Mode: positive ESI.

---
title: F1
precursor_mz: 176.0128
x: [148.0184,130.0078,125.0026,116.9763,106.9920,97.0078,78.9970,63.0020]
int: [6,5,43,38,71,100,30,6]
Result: Candidate ion formulas, none certain: C4H6N3O3S+, score 0.39. Elutes at 4.4 min.

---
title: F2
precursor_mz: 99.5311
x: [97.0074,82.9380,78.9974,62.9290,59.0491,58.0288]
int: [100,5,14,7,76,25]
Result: No annotation. Elutes at 4.5 min.

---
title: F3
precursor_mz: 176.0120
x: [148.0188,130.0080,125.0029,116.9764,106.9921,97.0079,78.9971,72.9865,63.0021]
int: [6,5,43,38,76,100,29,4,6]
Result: Candidate ion formulas, none certain: C4H6N3O3S+, score 0.85. If right, neutral C4H5N3O3S, [M+H]+. If C4H6N3O3S+: peaks explained: 148.0188 C3H6N3O2S+, 130.0080 C3H4N3OS+, 116.9764 C2HN2O2S+. Elutes at 4.8 min.

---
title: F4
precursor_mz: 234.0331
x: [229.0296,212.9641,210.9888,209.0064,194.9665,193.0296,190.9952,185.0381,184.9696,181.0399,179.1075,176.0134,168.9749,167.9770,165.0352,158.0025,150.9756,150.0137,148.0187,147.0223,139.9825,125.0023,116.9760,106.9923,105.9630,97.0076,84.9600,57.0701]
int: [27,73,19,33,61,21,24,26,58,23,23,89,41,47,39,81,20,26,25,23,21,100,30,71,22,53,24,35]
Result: Unassigned. Elutes at 5.4 min.

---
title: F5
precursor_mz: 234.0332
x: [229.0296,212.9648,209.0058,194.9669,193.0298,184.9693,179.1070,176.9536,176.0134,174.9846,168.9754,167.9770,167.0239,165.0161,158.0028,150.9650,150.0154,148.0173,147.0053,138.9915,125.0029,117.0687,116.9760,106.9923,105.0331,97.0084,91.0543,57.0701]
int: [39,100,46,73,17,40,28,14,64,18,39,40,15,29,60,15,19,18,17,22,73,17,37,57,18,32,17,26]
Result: Small ions: 91.0543 C7H7+. Possible markers: 91.0543 (benzyl or tropylium). Elutes at 5.5 min.

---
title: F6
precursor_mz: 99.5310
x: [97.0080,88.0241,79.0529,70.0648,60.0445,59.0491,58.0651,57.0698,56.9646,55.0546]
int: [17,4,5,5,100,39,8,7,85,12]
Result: Unassigned. Elutes at 5.5 min.

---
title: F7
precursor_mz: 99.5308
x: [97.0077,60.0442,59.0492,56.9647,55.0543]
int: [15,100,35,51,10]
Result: Not annotated. Elutes at 5.6 min.

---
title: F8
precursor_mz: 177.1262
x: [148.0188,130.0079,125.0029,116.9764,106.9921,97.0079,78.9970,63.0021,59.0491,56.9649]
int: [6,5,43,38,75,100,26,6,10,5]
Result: Tentative composition C12H17O+. The call may need more than this one scan. Much of the strong signal is not assigned to this ion. Elutes at 5.8 min.

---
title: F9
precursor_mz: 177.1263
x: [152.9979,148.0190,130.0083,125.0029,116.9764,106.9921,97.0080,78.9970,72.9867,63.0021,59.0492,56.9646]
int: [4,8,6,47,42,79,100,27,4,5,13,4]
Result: Tentative composition C12H17O+. The call may need more than this one scan. Much of the strong signal is not assigned to this ion. Elutes at 5.9 min.

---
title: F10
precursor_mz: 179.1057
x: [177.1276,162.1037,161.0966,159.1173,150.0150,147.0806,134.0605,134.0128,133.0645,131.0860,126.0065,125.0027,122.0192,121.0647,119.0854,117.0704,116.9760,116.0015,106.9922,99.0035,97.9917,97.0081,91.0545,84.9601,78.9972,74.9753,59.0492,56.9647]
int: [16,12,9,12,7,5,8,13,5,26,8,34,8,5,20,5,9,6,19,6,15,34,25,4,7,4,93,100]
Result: Likely formula C11H14O2 ([M+H]+, ion C11H15O2+). Much of the strong signal is not assigned to this ion. Elutes at 5.9 min.

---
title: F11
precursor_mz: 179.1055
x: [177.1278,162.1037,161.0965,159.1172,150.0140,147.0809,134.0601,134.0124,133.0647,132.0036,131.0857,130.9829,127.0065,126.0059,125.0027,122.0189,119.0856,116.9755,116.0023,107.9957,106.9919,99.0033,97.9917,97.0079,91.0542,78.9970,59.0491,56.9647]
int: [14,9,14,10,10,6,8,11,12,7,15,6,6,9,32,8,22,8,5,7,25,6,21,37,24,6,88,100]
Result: Likely formula C11H14O2 ([M+H]+, ion C11H15O2+). Much of the strong signal is not assigned to this ion. Elutes at 6.0 min.

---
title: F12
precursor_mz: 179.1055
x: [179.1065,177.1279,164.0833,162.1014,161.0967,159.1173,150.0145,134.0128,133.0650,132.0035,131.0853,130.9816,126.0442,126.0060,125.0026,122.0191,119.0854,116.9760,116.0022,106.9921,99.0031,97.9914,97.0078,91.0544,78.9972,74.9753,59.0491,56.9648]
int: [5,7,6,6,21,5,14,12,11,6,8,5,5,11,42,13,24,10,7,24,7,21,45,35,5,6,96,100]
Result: Likely formula C11H14O2 ([M+H]+, ion C11H15O2+). Much of the strong signal is not assigned to this ion. Elutes at 6.0 min.

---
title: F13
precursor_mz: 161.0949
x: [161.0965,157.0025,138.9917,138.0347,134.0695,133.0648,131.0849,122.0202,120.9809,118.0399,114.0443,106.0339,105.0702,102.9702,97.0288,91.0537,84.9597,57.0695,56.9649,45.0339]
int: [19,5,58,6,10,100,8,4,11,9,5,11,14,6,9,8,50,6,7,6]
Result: Tentative composition C11H13O+. Elutes at 6.1 min.

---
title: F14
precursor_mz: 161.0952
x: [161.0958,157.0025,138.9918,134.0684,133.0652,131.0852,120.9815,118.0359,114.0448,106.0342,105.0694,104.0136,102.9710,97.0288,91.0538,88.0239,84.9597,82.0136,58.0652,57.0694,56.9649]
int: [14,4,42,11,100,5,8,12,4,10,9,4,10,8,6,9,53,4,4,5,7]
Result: Tentative composition C11H13O+. This scan alone may not settle the call. Much of the strong signal is not assigned to this ion. Elutes at 6.1 min.

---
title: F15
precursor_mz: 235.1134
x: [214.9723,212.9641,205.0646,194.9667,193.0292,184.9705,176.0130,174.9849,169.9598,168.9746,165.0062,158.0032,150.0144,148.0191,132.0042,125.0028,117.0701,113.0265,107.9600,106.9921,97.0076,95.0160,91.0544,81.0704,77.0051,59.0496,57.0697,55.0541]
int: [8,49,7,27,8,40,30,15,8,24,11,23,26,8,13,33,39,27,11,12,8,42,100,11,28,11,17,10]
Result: Tentative composition C14H19OS+. Much of the strong signal is not assigned to this ion. Elutes at 6.7 min.

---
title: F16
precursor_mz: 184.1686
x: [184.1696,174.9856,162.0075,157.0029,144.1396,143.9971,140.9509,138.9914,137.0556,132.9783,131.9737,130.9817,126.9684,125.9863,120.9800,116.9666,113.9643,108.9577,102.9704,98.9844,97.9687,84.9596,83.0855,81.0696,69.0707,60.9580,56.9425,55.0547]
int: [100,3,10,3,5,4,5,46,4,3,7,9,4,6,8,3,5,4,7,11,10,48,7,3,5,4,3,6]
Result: Tentative composition C11H22NO+. Much of the strong signal is not assigned to this ion. Elutes at 6.7 min.

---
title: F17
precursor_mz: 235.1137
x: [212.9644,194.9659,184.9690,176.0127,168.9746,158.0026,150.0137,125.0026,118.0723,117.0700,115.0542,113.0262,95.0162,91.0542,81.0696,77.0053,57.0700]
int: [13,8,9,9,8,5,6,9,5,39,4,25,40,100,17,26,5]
assignment: [null,null,null,null,null,null,null,null,null,"C9H9+ loss of C5H10OS","C9H7+ loss of C5H12OS",null,null,"C7H7+ loss of C7H12OS","C6H9+ loss of C8H10OS","C2H5OS+ loss of C12H14","C4H9+ loss of C10H10OS"]
Result: Tentative composition C14H19OS+. Estimated probability 0.59. Elutes at 6.8 min.

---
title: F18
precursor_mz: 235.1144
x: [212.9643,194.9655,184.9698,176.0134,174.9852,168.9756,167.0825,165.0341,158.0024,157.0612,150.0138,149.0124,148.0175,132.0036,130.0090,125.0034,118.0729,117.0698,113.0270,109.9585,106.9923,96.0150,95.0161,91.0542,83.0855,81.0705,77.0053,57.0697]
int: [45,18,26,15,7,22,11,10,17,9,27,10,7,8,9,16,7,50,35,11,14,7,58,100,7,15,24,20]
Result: Tentative composition C14H19OS+. Much of the strong signal is not assigned to this ion. Elutes at 6.9 min.

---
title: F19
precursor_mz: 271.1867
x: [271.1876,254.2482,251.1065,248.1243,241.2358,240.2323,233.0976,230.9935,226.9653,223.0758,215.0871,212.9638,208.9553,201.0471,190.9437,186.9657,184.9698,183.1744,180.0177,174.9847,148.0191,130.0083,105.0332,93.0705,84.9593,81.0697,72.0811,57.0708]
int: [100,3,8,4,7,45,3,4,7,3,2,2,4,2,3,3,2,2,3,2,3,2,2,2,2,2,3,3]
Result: Small ions: 57.0708 C4H9+. Elutes at 7.1 min.

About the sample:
Organism: Taonia atomaria
Mass spectrometer: LCMS-qTOF
Preparation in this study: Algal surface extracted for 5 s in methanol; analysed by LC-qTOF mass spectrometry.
Study design: Surface metabolites of the brown alga Taonia atomaria were extracted by a brief methanol dip as part of the EMBRC-France EMPREINTES project.
Material: algal surface extract
Extract: methanol, 5 s surface dip
Dataset: Taonia atomaria EMPREINTES project
MassIVE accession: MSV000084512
